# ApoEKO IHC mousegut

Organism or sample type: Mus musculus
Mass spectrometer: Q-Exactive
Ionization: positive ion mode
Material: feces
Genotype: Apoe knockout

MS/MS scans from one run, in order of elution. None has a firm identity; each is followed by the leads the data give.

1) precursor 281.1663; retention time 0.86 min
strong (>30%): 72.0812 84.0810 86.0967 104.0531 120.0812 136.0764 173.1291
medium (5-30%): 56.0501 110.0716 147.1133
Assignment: Fragments with one fitting formula: 173.1291 C8H17N2O2+, 147.1133 C6H15N2O2+, 136.0764 C8H10NO+, 120.0812 C8H10N+, 86.0967 C5H12N+, 84.0810 C5H10N+, 72.0812 C4H10N+, 56.0501 C3H6N+. Commonly read as 136.0764 (tyrosine immonium), 120.0812 (phenylalanine immonium), 86.0967 (leucine or isoleucine immonium), though other structures fit. No confident formula. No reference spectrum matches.

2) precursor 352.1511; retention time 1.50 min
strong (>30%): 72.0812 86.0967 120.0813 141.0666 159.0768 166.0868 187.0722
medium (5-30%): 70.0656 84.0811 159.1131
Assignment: [M+H]+ of C16H21N3O6; a weak lead is Ala-Asp-Phe, CC(N)C(=O)NC(CC(=O)O)C(=O)NC(Cc1ccccc1)C(=O)O or something close to it.
Annotated peaks: m/z 187.0722 C7H11N2O4+; m/z 166.0868 C9H12NO2+; m/z 159.1131 C7H15N2O2+; m/z 159.0768 C6H11N2O3+; m/z 141.0666 C6H9N2O2+; m/z 120.0813 C8H10N+; m/z 86.0967 C5H12N+; m/z 84.0811 C5H10N+; m/z 72.0812 C4H10N+; m/z 70.0656 C4H8N+
Ranked candidates for C16H21N3O6 [M+H]+: Ala-Asp-Phe, CC(N)C(=O)NC(CC(=O)O)C(=O)NC(Cc1ccccc1)C(=O)O, p=0.65; not listed, p=0.35

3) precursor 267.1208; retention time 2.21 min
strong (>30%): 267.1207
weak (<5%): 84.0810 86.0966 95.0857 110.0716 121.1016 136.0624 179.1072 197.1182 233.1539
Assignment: Fragments with one fitting formula: 136.0624 C5H6N5+, 121.1016 C9H13+, 110.0716 C5H8N3+, 95.0857 C7H11+, 86.0966 C5H12N+, 84.0810 C5H10N+. Commonly read as 136.0624 (protonated adenine), 110.0716 (histidine immonium), 86.0966 (leucine or isoleucine immonium), though other structures fit. No confident formula. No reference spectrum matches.

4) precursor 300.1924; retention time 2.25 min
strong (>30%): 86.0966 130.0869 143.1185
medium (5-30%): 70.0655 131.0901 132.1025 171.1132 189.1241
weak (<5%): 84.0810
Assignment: C14H26N3O4+; most likely C14H25N3O4 as [M+H]+. No structure assigned.
Annotated peaks: m/z 189.1241 C8H17N2O3+; m/z 171.1132 C8H15N2O2+; m/z 143.1185 C7H15N2O+; m/z 132.1025 C6H14NO2+; m/z 130.0869 C6H12NO2+; m/z 86.0966 C5H12N+; m/z 70.0655 C4H8N+

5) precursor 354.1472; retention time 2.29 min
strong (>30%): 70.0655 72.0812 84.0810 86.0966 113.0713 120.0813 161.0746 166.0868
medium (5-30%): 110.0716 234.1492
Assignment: Formula candidates: C16H21FN3O5+ 0.64. Top candidate: [M+H]+ of C16H20FN3O5. Under C16H21FN3O5+: main product ions: 234.1492 C14H20NO2+, 166.0868 C9H12NO2+, 120.0813 C8H10N+, 113.0713 C5H9N2O+, 110.0716 C5H8N3+, 86.0966 C5H12N+, 84.0810 C5H10N+, 72.0812 C4H10N+, 70.0655 C4H8N+. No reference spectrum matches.

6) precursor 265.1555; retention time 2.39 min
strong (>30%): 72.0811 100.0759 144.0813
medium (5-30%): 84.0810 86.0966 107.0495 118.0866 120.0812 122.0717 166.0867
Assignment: C14H21N2O3+; most likely C14H20N2O3 as [M+H]+. No structure assigned. Likely class: Carboxylic acids and derivatives.
Annotated peaks: m/z 166.0867 C9H12NO2+ (loss of C5H9NO); m/z 144.0813 C10H10N+; m/z 120.0812 C8H10N+; m/z 118.0866 C5H12NO2+; m/z 107.0495 C7H7O+; m/z 100.0759 C5H10NO+; m/z 86.0966 C5H12N+; m/z 84.0810 C5H10N+; m/z 72.0811 C4H10N+
Ranked candidates for C14H20N2O3 [M+H]+: Valylphenylalanine, CC(C)C(N)C(=O)NC(Cc1ccccc1)C(=O)O, p=0.35; not listed, p=0.65

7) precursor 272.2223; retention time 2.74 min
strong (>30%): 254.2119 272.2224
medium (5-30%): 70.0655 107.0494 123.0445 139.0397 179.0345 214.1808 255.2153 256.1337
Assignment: Tentative composition C15H30NO3+.
Annotated peaks: m/z 272.2224 C15H30NO3+ precursor; m/z 254.2119 C15H28NO2+ (loss of H2O); m/z 214.1808 C12H24NO2+ (loss of C3H6O); m/z 123.0445 C7H7O2+; m/z 107.0494 C7H7O+; m/z 70.0655 C4H8N+

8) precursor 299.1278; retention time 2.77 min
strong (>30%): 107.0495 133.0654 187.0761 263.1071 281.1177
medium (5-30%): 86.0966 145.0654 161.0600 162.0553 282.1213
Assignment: Neutral losses: H2O to 281.1177, 2 H2O to 263.1071. Fragments with one fitting formula: 107.0495 C7H7O+, 86.0966 C5H12N+. Commonly read as 86.0966 (leucine or isoleucine immonium), though other structures fit. No confident formula. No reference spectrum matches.

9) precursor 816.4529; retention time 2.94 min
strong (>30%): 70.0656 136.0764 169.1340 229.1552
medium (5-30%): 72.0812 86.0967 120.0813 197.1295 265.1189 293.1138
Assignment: C40H62N7O11+; most likely C40H61N7O11 as [M+H]+. No structure assigned. Likely class: Carboxylic acids and derivatives.
Annotated peaks: m/z 293.1138 C14H17N2O5+; m/z 265.1189 C13H17N2O4+; m/z 229.1552 C11H21N2O3+; m/z 197.1295 C10H17N2O2+; m/z 169.1340 C9H17N2O+; m/z 136.0764 C8H10NO+; m/z 120.0813 C8H10N+; m/z 86.0967 C5H12N+; m/z 72.0812 C4H10N+; m/z 70.0656 C4H8N+

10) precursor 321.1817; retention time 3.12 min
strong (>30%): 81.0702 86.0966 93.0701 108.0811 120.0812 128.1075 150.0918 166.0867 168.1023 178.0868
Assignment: C17H25N2O4+; most likely C17H24N2O4 as [M+H]+. No structure assigned. A better scan would help confirm this.
Annotated peaks: m/z 178.0868 C10H12NO2+; m/z 168.1023 C9H14NO2+; m/z 166.0867 C9H12NO2+; m/z 150.0918 C9H12NO+; m/z 128.1075 C7H14NO+; m/z 120.0812 C8H10N+; m/z 108.0811 C7H10N+; m/z 93.0701 C7H9+; m/z 86.0966 C5H12N+; m/z 81.0702 C6H9+

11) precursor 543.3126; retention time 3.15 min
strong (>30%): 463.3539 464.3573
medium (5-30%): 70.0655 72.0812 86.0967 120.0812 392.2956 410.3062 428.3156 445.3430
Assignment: Fragments with one fitting formula: 120.0812 C8H10N+, 86.0967 C5H12N+, 72.0812 C4H10N+, 70.0655 C4H8N+. Commonly read as 86.0967 (leucine or isoleucine immonium), though other structures fit. No confident formula. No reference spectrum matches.

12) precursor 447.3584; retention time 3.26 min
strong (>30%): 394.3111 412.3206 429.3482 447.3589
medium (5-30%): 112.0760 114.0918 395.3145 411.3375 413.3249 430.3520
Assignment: Tentatively 1,3-diaminopropane-CA, CC(CCC(=O)NCCCN)C1CCC2C3C(O)CC4CC(O)CCC4(C)C3CC(O)C12C (C27H48N2O4, [M+H-H2O]+). Likely class: Steroids and steroid derivatives.
Annotated peaks: m/z 447.3589 C27H47N2O3+ precursor; m/z 429.3482 C27H45N2O2+ (loss of H2O); m/z 411.3375 C27H43N2O+ (loss of 2 H2O); m/z 394.3111 C27H40NO+ (loss of 2 H2O + NH3); m/z 114.0918 C6H12NO+; m/z 112.0760 C6H10NO+
Ranked candidates: 1,3-diaminopropane-CA, CC(CCC(=O)NCCCN)C1CCC2C3C(O)CC4CC(O)CCC4(C)C3CC(O)C12C as [M+H-H2O]+, p=0.60; CC(CCC(=O)NCCCN)C1CCC2C3CCC4CC(=O)CCC4(C)C3CC(O)C12C as [M+H]+ (in silico), p=0.03; not listed, p=0.37

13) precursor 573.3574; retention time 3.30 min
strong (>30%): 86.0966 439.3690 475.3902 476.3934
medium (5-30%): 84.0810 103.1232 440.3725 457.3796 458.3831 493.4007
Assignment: C29H53N2O7S+; most likely C29H52N2O7S as [M+H]+. No structure assigned.
Annotated peaks: m/z 493.4007 C29H53N2O4+ (loss of SO3); m/z 475.3902 C29H51N2O3+ (loss of H2O4S); m/z 103.1232 C5H15N2+; m/z 86.0966 C5H12N+; m/z 84.0810 C5H10N+
Ranked candidates for C29H52N2O7S [M+H]+: CC(CCC(=O)NCCCCCN)C1CCC2C3C(O)CC4CC(OS(=O)(=O)O)CCC4(C)C3CC(O)C12C (in silico), p=0.09; CC(CCC(=O)NCCCCCN)C1CCC2C3C(OS(=O)(=O)O)CC4CC(O)CCC4(C)C3CC(O)C12C (in silico), p=0.03; CC(CCC(=O)NCCCCCN)C1CCC2C3C(O)CC4CC(O)CCC4(C)C3CC(OS(=O)(=O)O)C12C (in silico), p=0.03; not listed, p=0.85

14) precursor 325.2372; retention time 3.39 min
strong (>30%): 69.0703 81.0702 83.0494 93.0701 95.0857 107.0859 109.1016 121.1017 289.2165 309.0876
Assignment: Neutral losses: 2 H2O to 289.2165. Fragments with one fitting formula: 121.1017 C9H13+, 109.1016 C8H13+, 107.0859 C8H11+, 95.0857 C7H11+, 93.0701 C7H9+, 83.0494 C5H7O+, 81.0702 C6H9+, 69.0703 C5H9+. No confident formula. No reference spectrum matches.

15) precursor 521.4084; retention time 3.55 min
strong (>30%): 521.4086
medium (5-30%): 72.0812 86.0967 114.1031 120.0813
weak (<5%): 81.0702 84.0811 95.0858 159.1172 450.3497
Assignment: Fragments with one fitting formula: 159.1172 C12H15+, 120.0813 C8H10N+, 114.1031 C5H12N3+, 95.0858 C7H11+, 86.0967 C5H12N+, 84.0811 C5H10N+, 81.0702 C6H9+, 72.0812 C4H10N+. Commonly read as 120.0813 (phenylalanine immonium), 84.0811 (lysine or pipecolate immonium), though other structures fit. No confident formula. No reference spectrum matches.

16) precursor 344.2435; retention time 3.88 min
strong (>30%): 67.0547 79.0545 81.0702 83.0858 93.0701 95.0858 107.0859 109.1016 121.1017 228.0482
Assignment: C18H34NO5+; most likely C18H30O5 as [M+NH4]+. No structure assigned.
Annotated peaks: m/z 121.1017 C9H13+; m/z 109.1016 C8H13+; m/z 107.0859 C8H11+; m/z 95.0858 C7H11+; m/z 93.0701 C7H9+; m/z 83.0858 C6H11+; m/z 81.0702 C6H9+; m/z 79.0545 C6H7+; m/z 67.0547 C5H7+

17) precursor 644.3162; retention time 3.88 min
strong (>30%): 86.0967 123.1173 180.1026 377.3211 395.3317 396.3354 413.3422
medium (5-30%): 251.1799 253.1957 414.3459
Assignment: Fragments with one fitting formula: 123.1173 C9H15+, 86.0967 C5H12N+. Commonly read as 86.0967 (leucine or isoleucine immonium), though other structures fit. No confident formula. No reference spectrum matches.

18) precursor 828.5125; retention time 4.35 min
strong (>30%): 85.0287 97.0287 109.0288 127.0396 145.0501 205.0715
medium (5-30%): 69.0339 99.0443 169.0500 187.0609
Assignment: C43H74NO14+; most likely C43H70O14 as [M+NH4]+. No structure assigned.
Annotated peaks: m/z 205.0715 C8H13O6+; m/z 187.0609 C8H11O5+; m/z 169.0500 C8H9O4+; m/z 145.0501 C6H9O4+; m/z 127.0396 C6H7O3+; m/z 109.0288 C6H5O2+; m/z 99.0443 C5H7O2+; m/z 97.0287 C5H5O2+; m/z 85.0287 C4H5O2+; m/z 69.0339 C4H5O+

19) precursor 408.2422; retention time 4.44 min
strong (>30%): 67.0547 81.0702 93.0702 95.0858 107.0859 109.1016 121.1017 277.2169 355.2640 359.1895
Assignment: C19H38NO6S+; most likely C19H34O6S as [M+NH4]+. No structure assigned.
Annotated peaks: m/z 359.1895 C18H31O5S+ (loss of CH7NO); m/z 277.2169 C18H29O2+; m/z 121.1017 C9H13+; m/z 109.1016 C8H13+; m/z 107.0859 C8H11+; m/z 95.0858 C7H11+; m/z 93.0702 C7H9+; m/z 81.0702 C6H9+; m/z 67.0547 C5H7+

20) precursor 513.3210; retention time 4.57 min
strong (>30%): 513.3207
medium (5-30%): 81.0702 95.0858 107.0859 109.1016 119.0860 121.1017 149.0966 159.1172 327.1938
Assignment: Fragments with one fitting formula: 159.1172 C12H15+, 149.0966 C10H13O+, 121.1017 C9H13+, 119.0860 C9H11+, 109.1016 C8H13+, 107.0859 C8H11+, 95.0858 C7H11+, 81.0702 C6H9+. No confident formula. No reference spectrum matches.

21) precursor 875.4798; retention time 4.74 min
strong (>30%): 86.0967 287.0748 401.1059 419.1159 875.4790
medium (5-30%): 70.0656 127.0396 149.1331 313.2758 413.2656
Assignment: Fragments with one fitting formula: 149.1331 C11H17+, 127.0396 C6H7O3+, 86.0967 C5H12N+, 70.0656 C4H8N+. Commonly read as 70.0656 (proline immonium), though other structures fit. No confident formula. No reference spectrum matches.

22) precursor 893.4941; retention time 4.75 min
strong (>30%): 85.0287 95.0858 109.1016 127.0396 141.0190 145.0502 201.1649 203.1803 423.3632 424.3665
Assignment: Tentative composition C47H73O16+.
Annotated peaks: m/z 423.3632 C30H47O+; m/z 203.1803 C15H23+; m/z 201.1649 C15H21+; m/z 145.0502 C6H9O4+; m/z 141.0190 C6H5O4+; m/z 127.0396 C6H7O3+; m/z 109.1016 C8H13+; m/z 95.0858 C7H11+; m/z 85.0287 C4H5O2+

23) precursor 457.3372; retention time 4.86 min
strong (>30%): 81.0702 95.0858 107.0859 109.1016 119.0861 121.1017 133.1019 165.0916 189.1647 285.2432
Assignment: Fragments with one fitting formula: 165.0916 C10H13O2+, 133.1019 C10H13+, 121.1017 C9H13+, 119.0861 C9H11+, 109.1016 C8H13+, 107.0859 C8H11+, 95.0858 C7H11+, 81.0702 C6H9+. No confident formula. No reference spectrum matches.

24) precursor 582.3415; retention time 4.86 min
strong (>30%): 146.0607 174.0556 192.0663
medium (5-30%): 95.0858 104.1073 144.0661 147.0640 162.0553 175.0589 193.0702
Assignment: Tentative composition C34H48NO7+.
Annotated peaks: m/z 192.0663 C10H10NO3+; m/z 174.0556 C10H8NO2+; m/z 162.0553 C9H8NO2+; m/z 146.0607 C9H8NO+; m/z 144.0661 C6H10NO3+; m/z 104.1073 C5H14NO+; m/z 95.0858 C7H11+

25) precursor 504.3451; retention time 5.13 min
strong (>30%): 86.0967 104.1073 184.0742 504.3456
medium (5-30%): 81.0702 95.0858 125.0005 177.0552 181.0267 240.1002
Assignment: C26H51NO6P+; most likely C26H50NO6P as [M+H]+. No structure assigned. Likely class: Glycerophospholipids.
Annotated peaks: m/z 504.3456 C26H51NO6P+ precursor; m/z 240.1002 C8H19NO5P+; m/z 184.0742 C5H15NO4P+; m/z 181.0267 C5H10O5P+; m/z 177.0552 C10H9O3+; m/z 125.0005 C2H6O4P+; m/z 104.1073 C5H14NO+; m/z 95.0858 C7H11+; m/z 86.0967 C5H12N+; m/z 81.0702 C6H9+

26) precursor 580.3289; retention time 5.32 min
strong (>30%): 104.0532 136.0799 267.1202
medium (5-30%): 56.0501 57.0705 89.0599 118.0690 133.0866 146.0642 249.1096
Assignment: Fragments with one fitting formula: 133.0866 C6H13O3+, 89.0599 C4H9O2+, 57.0705 C4H9+, 56.0501 C3H6N+. Commonly read as 89.0599 (polyethylene glycol unit), though other structures fit. Formula candidates: C29H51NNaO7S+ 0.36. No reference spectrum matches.

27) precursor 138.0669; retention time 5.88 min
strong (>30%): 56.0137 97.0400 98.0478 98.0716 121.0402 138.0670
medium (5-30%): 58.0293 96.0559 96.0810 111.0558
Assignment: Tentative composition C6H8N3O+. This spectrum alone may not be enough to confirm it.
Annotated peaks: m/z 138.0670 C6H8N3O+ precursor; m/z 121.0402 C6H5N2O+ (loss of NH3); m/z 111.0558 C5H7N2O+ (loss of HCN); m/z 97.0400 C4H5N2O+ (loss of C2H3N); m/z 96.0559 C4H6N3+ (loss of C2H2O); m/z 58.0293 C2H4NO+ (loss of C4H4N2); m/z 56.0137 C2H2NO+ (loss of C4H6N2)

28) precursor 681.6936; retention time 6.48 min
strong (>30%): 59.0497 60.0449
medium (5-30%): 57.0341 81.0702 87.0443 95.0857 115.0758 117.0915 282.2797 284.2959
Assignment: Fragments with one fitting formula: 117.0915 C6H13O2+, 115.0758 C6H11O2+, 95.0857 C7H11+, 87.0443 C4H7O2+, 81.0702 C6H9+, 60.0449 C2H6NO+, 59.0497 C3H7O+, 57.0341 C3H5O+. No confident formula. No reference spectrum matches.

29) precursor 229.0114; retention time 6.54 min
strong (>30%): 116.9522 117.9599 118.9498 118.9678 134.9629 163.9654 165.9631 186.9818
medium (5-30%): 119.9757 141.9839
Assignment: Reads as inorganic or metal-containing ion.

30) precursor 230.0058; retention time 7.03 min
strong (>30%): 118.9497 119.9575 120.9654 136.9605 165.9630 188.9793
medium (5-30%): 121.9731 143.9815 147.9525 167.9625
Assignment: Reads as inorganic or metal-containing ion.
